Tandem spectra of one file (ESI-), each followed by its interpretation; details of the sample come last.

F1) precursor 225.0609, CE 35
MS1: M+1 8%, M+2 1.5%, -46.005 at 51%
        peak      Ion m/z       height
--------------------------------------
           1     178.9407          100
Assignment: Best ion formula, uncertain: C7H13O8-. Another ion of the same compound would help confirm this. Much of the strong signal is not assigned to this ion. Retention time: 7.8 min.

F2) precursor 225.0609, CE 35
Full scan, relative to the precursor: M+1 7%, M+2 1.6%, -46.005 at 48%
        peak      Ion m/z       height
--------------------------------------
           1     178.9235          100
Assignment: Best ion formula, uncertain: C7H13O8-. Another ion of the same compound would help confirm this. Much of the strong signal is not assigned to this ion. Retention time: 7.9 min.

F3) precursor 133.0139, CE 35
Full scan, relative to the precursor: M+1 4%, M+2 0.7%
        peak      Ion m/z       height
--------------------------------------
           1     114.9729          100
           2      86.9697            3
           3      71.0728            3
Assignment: Ion formula C4H5O5-; adduct and structure open. A better scan would help confirm this. Much of the strong signal is not assigned to this ion. Retention time: 7.9 min.

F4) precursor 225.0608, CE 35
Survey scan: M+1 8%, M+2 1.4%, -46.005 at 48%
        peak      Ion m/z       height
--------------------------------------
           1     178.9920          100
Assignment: Best ion formula, uncertain: C7H13O8-. Another ion of the same compound would help confirm this. Much of the strong signal is not assigned to this ion. Retention time: 7.9 min.

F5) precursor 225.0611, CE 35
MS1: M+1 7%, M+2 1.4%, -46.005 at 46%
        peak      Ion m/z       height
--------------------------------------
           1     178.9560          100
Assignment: Best ion formula, uncertain: C7H13O8-. Another ion of the same compound would help confirm this. Much of the strong signal is not assigned to this ion. Retention time: 7.9 min.

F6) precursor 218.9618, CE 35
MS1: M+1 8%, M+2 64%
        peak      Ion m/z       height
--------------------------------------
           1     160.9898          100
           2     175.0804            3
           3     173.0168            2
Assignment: Best ion formula, uncertain: C8H5Cl2O3-. A better scan would help confirm this. Much of the strong signal is not assigned to this ion. Retention time: 7.9 min.

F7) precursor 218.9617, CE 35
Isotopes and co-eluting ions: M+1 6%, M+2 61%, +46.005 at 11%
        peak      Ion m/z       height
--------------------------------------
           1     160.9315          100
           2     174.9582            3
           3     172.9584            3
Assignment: Ion formula C8H5Cl2O3-; adduct and structure open. A better scan would help confirm this. Much of the strong signal is not assigned to this ion. Retention time: 8.0 min.

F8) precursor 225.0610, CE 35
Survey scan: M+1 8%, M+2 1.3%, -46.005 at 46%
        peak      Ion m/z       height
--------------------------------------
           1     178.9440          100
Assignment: Ion formula C7H13O8-; adduct and structure open. Another ion of the same compound would help confirm this. Much of the strong signal is not assigned to this ion. Retention time: 8.0 min.

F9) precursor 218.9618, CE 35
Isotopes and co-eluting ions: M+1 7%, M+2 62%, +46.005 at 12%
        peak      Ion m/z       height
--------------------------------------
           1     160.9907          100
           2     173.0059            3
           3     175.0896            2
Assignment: Best ion formula, uncertain: C8H5Cl2O3-. A better scan would help confirm this. Much of the strong signal is not assigned to this ion. Retention time: 8.0 min.

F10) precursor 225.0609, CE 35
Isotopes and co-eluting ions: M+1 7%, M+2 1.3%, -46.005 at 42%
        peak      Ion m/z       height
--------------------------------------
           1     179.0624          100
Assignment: Best ion formula, uncertain: C7H13O8-. Another ion of the same compound would help confirm this. Much of the strong signal is not assigned to this ion. Retention time: 8.0 min.

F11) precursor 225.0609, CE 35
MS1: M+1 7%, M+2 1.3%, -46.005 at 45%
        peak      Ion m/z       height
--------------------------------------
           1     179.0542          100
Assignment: Best ion formula, uncertain: C7H13O8-. Another ion of the same compound would help confirm this. Retention time: 8.0 min.

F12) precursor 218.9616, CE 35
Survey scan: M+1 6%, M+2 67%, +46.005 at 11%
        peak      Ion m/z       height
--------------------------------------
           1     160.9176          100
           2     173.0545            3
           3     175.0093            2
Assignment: Ion formula C8H5Cl2O3-; adduct and structure open. A better scan would help confirm this. Much of the strong signal is not assigned to this ion. Retention time: 8.1 min.

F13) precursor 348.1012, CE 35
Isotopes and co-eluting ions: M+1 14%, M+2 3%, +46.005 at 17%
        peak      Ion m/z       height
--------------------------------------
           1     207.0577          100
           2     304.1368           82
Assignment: Tentatively Ampicillin, CC1(C)SC2C(NC(=O)C(N)c3ccccc3)C(=O)N2C1C(=O)O or a related isomer (C16H19N3O4S, [M-H]-). Retention time: 8.1 min.
Structure candidates for C16H19N3O4S [M-H]-, most likely first: Ampicillin, CC1(C)SC2C(NC(=O)C(N)c3ccccc3)C(=O)N2C1C(=O)O: 0.60 | CC1(C)SC2CN(NC(=O)Cc3ccccc3)C(=O)N2C1C(=O)O: 0.07 | Penicillin T, CC1(C)SC2C(NC(=O)Cc3ccc(N)cc3)C(=O)N2C1C(=O)O: 0.07 | cephradine, CC1=C(C(=O)O)N2C(=O)C(NC(=O)C(N)C3=CCC=CC3)C2SC1: 0.05 | not listed: 0.21

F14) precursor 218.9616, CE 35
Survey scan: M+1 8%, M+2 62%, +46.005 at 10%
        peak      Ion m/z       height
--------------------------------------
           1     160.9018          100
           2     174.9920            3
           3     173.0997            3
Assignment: Ion formula C8H5Cl2O3-; adduct and structure open. A better scan would help confirm this. Much of the strong signal is not assigned to this ion. Retention time: 8.1 min.

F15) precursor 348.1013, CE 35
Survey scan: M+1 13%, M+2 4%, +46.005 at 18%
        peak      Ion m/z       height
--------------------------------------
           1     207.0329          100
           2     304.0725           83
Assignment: Tentatively Ampicillin, CC1(C)SC2C(NC(=O)C(N)c3ccccc3)C(=O)N2C1C(=O)O or a related isomer (C16H19N3O4S, [M-H]-). A better scan would help confirm this. Retention time: 8.1 min.
Structure candidates for C16H19N3O4S [M-H]-, most likely first: Ampicillin, CC1(C)SC2C(NC(=O)C(N)c3ccccc3)C(=O)N2C1C(=O)O: 0.56 | CC1(C)SC2CN(NC(=O)Cc3ccccc3)C(=O)N2C1C(=O)O: 0.06 | Penicillin T, CC1(C)SC2C(NC(=O)Cc3ccc(N)cc3)C(=O)N2C1C(=O)O: 0.06 | cephradine, CC1=C(C(=O)O)N2C(=O)C(NC(=O)C(N)C3=CCC=CC3)C2SC1: 0.04 | not listed: 0.28

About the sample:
Listed for the study as a whole: Jatropha curcas, blank sample
MS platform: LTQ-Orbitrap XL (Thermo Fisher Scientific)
Run details: dev stage: stage 3; organism: Jatropha curcas; isolate: KDRI2022_SE15_JC0003; tissue: fruit
Title: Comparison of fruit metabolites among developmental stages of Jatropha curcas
